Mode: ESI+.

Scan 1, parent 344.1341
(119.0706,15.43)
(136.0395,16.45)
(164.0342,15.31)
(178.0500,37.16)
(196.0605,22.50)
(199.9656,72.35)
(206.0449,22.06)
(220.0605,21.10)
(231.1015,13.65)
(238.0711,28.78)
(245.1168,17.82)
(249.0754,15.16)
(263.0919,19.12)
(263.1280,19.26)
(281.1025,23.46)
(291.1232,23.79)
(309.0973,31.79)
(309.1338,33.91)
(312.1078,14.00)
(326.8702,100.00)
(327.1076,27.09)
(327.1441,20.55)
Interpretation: Ion formula C15H22NO8+; adduct and structure open. Estimated probability 0.95. Elutes at 3.8 min.
Peak formulas, by exact mass: 119.0706 = C5H11O3+; 164.0342 = C8H6NO3+; 178.0500 = C9H8NO3+; 196.0605 = C9H10NO4+; 231.1015 = C14H15O3+; 238.0711 = C11H12NO5+; 263.0919 = C14H15O5+; 281.1025 = C14H17O6+; 309.0973 = C15H17O7+; 327.1076 = C15H19O8+

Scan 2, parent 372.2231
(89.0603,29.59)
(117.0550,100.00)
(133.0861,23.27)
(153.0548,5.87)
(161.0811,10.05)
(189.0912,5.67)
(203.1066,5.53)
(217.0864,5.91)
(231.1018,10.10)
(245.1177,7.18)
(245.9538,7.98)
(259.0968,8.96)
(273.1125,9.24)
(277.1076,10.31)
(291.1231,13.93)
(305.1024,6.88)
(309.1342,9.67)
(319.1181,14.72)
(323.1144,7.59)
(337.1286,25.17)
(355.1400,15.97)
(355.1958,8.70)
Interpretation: Tentatively COC(=O)COCCOCCOCCOCCOCCOCCO or a related isomer (C15H30O9, [M+NH4]+). Class: Carboxylic acids and derivatives. Estimated probability 0.51. Elutes at 4.1 min.
Peak formulas, by exact mass: 89.0603 = C4H9O2+; 117.0550 = C5H9O3+; 133.0861 = C6H13O3+; 153.0548 = C8H9O3+; 161.0811 = C7H13O4+; 189.0912 = C12H13O2+; 203.1066 = C13H15O2+
Ranked candidates for C15H30O9 [M+NH4]+: COC(=O)COCCOCCOCCOCCOCCOCCO, p=0.17; O=C(O)CCOCCOCCOCCOCCOCCOCCO, p=0.04; other, p=0.79

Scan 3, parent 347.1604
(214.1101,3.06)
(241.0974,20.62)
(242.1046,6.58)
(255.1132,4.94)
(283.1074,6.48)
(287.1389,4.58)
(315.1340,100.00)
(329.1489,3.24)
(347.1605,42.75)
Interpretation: Ion formula C18H23N2O5+; adduct and structure open. Elutes at 3.8 min.

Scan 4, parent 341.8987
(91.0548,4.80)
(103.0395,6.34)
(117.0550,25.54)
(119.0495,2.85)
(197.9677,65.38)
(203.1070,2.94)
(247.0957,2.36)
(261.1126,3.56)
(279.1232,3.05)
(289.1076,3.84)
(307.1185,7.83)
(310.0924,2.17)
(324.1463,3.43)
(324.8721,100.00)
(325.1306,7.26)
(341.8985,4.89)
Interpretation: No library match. No confident formula. Precursor loses NH3 to 324.8721. Small ions: 117.0550 C5H9O3+, 103.0395 C4H7O3+. Elutes at 3.9 min.

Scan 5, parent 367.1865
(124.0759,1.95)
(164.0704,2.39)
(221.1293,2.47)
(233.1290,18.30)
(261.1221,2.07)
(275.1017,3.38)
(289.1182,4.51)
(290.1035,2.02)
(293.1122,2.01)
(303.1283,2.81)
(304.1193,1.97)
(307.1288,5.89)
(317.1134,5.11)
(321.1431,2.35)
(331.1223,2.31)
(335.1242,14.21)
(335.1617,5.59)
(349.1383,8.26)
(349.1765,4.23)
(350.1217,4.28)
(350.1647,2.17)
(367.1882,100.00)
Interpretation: Tentative composition C18H27N2O6+. Elutes at 3.9 min.

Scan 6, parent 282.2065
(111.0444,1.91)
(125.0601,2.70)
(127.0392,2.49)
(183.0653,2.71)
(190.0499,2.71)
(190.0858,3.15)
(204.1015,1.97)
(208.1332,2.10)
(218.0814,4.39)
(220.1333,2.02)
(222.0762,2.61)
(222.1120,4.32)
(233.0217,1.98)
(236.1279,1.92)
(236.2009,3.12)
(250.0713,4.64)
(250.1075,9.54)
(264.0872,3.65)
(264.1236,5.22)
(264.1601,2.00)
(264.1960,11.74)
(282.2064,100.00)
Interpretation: Tentative composition C16H28NO3+. Elutes at 3.8 min.

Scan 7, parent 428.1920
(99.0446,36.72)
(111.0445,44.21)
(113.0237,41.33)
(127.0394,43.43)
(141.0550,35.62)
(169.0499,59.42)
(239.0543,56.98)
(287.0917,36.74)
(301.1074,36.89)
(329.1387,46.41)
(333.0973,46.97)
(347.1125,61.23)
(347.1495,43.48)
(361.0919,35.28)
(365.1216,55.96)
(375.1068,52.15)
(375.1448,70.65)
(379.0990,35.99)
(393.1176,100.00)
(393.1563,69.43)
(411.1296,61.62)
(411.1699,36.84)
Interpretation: Likely formula C20H26O9 ([M+NH4]+, ion C20H30NO9+). Estimated probability 0.96. Elutes at 4.0 min.
Peak formulas, by exact mass: 99.0446 = C5H7O2+; 111.0445 = C6H7O2+; 113.0237 = C5H5O3+; 127.0394 = C6H7O3+; 141.0550 = C7H9O3+; 169.0499 = C8H9O4+; 301.1074 = C17H17O5+; 329.1387 = C19H21O5+; 333.0973 = C17H17O7+; 347.1495 = C19H23O6+; 375.1448 = C20H23O7+; 393.1563 = C20H25O8+

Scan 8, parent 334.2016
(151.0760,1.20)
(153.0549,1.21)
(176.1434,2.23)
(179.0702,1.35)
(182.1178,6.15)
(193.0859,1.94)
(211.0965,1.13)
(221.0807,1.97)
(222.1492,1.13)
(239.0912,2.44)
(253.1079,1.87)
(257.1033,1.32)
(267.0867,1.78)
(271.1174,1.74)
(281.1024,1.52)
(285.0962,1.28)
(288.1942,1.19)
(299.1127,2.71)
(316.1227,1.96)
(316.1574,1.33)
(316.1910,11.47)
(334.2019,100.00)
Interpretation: Likely formula C19H27NO4 ([M+H]+, ion C19H28NO4+). Estimated probability 0.78. Elutes at 4.0 min.
Peak formulas, by exact mass: 151.0760 = C9H11O2+; 153.0549 = C8H9O3+; 176.1434 = C12H18N+; 179.0702 = C10H11O3+; 182.1178 = C10H16NO2+; 193.0859 = C11H13O3+; 211.0965 = C11H15O4+; 222.1492 = C13H20NO2+; 316.1910 = C19H26NO3+; 334.2019 = C19H28NO4+ precursor

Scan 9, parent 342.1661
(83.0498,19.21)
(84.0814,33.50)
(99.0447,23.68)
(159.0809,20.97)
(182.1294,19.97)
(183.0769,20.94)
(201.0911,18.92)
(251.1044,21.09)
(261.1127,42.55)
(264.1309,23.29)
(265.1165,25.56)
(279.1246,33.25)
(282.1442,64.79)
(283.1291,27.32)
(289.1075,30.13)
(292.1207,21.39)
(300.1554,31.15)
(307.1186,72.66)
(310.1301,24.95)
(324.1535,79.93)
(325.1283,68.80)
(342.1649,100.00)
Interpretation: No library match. No confident formula. Precursor loses C2H2O to 300.1554, C3H9NO2 to 251.1044. Small ions: 99.0447 C5H7O2+, 84.0814 C5H10N+, 83.0498 C5H7O+. Often a marker: 84.0814 (lysine or pipecolate immonium); isomers are possible. Elutes at 4.1 min.

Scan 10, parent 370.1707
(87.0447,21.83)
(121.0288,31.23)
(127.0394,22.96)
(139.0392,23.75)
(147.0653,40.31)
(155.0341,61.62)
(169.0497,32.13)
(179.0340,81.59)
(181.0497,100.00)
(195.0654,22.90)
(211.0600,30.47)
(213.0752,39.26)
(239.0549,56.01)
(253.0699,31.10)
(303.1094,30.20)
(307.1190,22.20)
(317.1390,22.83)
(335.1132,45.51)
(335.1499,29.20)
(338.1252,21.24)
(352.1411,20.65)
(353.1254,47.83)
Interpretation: Likely formula C14H24O10 ([M+NH4]+, ion C14H28NO10+). Estimated probability 0.80. Elutes at 3.9 min.
Peak formulas, by exact mass: 87.0447 = C4H7O2+; 121.0288 = C7H5O2+; 127.0394 = C6H7O3+; 139.0392 = C7H7O3+; 147.0653 = C6H11O4+; 155.0341 = C7H7O4+; 169.0497 = C8H9O4+; 179.0340 = C9H7O4+; 181.0497 = C9H9O4+; 195.0654 = C10H11O4+; 239.0549 = C11H11O6+; 303.1094 = C13H19O8+

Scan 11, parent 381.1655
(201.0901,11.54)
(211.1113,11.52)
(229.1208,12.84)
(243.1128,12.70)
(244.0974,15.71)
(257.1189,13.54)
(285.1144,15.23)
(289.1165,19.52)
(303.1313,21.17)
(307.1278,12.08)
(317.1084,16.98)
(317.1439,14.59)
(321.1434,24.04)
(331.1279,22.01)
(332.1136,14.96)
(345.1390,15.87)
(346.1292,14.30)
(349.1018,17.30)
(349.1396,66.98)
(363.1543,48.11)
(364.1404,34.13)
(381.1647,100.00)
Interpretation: Tentative composition C18H25N2O7+. Estimated probability 0.51. Elutes at 4.2 min.
Peak formulas, by exact mass: 243.1128 = C14H15N2O2+; 244.0974 = C14H14NO3+; 257.1189 = C16H17O3+; 289.1165 = C12H19NO7+•; 332.1136 = C17H18NO6+; 346.1292 = C18H20NO6+; 349.1396 = C17H21N2O6+; 364.1404 = C18H22NO7+; 381.1647 = C18H25N2O7+ precursor

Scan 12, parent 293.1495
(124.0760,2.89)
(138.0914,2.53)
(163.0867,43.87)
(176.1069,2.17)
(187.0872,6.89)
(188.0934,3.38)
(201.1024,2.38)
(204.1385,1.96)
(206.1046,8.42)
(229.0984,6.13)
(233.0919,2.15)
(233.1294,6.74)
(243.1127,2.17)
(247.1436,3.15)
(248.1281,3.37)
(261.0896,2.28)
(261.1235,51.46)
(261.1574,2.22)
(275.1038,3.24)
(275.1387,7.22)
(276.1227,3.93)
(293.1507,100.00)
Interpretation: Likely formula C15H20N2O4 ([M+H]+, ion C15H21N2O4+). Estimated probability 0.80. Elutes at 3.8 min.
Peak formulas, by exact mass: 124.0760 = C7H10NO+; 138.0914 = C8H12NO+; 163.0867 = C9H11N2O+; 176.1069 = C11H14NO+; 187.0872 = C11H11N2O+; 201.1024 = C12H13N2O+; 229.0984 = C13H13N2O2+; 233.1294 = C13H17N2O2+; 248.1281 = C14H18NO3+; 261.1235 = C14H17N2O3+; 293.1507 = C15H21N2O4+ precursor

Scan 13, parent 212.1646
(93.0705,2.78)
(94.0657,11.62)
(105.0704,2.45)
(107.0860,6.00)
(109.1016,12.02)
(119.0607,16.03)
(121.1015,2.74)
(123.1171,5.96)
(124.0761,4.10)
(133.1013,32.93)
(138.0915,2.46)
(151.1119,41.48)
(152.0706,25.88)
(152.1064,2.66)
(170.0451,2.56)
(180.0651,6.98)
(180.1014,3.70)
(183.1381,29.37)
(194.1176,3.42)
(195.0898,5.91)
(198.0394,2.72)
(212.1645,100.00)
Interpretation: Tentative composition C12H22NO2+. Estimated probability 0.75. Elutes at 4.1 min.
Peak formulas, by exact mass: 93.0705 = C7H9+; 94.0657 = C6H8N+; 105.0704 = C8H9+; 107.0860 = C8H11+; 109.1016 = C8H13+; 121.1015 = C9H13+; 123.1171 = C9H15+; 124.0761 = C7H10NO+; 133.1013 = C10H13+; 138.0915 = C8H12NO+; 151.1119 = C10H15O+; 183.1381 = C11H19O2+; 212.1645 = C12H22NO2+ precursor

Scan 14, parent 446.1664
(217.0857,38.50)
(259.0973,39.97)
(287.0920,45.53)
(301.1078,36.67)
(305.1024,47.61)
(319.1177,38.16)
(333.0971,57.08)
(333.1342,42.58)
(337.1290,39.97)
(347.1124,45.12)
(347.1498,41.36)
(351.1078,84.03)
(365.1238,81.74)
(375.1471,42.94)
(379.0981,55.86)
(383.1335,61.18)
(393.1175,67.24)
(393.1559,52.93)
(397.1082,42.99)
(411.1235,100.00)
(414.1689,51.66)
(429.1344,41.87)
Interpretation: Tentative composition C19H28NO11+. Elutes at 4.1 min.

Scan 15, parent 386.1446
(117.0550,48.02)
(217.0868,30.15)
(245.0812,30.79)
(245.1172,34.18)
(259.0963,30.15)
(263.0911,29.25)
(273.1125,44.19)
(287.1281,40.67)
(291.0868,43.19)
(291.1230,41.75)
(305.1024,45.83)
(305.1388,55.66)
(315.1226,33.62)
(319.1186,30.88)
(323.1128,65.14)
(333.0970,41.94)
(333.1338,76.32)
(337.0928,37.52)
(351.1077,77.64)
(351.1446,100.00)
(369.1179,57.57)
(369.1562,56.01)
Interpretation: Likely formula C17H20O9 ([M+NH4]+, ion C17H24NO9+). Estimated probability 0.91. Elutes at 4.1 min.
Peak formulas, by exact mass: 117.0550 = C5H9O3+; 217.0868 = C13H13O3+; 245.0812 = C14H13O4+; 245.1172 = C15H17O3+; 273.1125 = C16H17O4+; 291.0868 = C15H15O6+; 291.1230 = C16H19O5+; 305.1024 = C16H17O6+; 323.1128 = C16H19O7+; 337.0928 = C16H17O8+; 351.1077 = C17H19O8+

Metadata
Source given for the study: environmental samples
Instrument: Q Exactive
Study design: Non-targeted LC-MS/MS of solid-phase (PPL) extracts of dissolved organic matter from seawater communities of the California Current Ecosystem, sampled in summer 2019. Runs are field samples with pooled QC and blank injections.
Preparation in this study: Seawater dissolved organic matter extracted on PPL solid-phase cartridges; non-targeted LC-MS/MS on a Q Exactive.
This injection: setting: California Current Ecosystem, summer 2019; material: seawater dissolved organic matter, PPL extract; extract: PPL solid-phase extraction
Data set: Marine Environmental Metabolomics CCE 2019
